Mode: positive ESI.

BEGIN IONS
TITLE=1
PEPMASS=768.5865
86.0936 10
146.9802 45
164.0069 21
184.0731 100
194.9999 8
563.5439 19
564.5439 9
585.5256 14
627.5298 10 C41H71O4+
709.5150 91 C41H74O7P+
710.5226 45 C41H75O7P+•
711.5223 11
725.5024 8
768.5873 56 precursor
END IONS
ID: A weak lead: PC O-36:4, C44H82NO7P, [M+H]+. A better scan would help confirm this. RT = 777 s

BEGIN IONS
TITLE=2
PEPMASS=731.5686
109.1238 2
146.9816 3
184.0718 100
185.0707 3
337.2753 7
338.2798 3
339.2870 11 C21H39O3+
340.3056 2
390.2766 2
478.3163 3
523.5177 2
589.5530 2
590.5689 2
728.5562 2
END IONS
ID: Best ion formula, uncertain: C40H80N2O7P+. Another ion of the same compound would help confirm this. RT = 768 s

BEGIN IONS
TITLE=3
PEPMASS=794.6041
86.0939 7
146.9830 14 C4H4O4P+
164.9945 5 C4H6O5P+
184.0725 100
185.0743 7
195.0031 12 C5H8O6P+
339.2855 6 C21H39O3+
589.5555 9
611.5402 7
733.5076 6
735.5287 38 C43H76O7P+
736.5375 18 C43H77O7P+•
737.5505 19
794.6056 27 precursor
END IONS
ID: Likely formula C46H84NO7P ([M+H]+, ion C46H85NO7P+). Class: Glycerophospholipids. A better scan would help confirm this. RT = 777 s

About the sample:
Sample origin: Homo sapiens
Acquired on: maXis
Run details: extract: ethyl acetate and methanol; material: sputum; method: Bruker maXis Impact II, C18 reversed-phase LC-MS/MS; clinical group: cystic fibrosis
Project: Longitudinal CF Sputum Samples
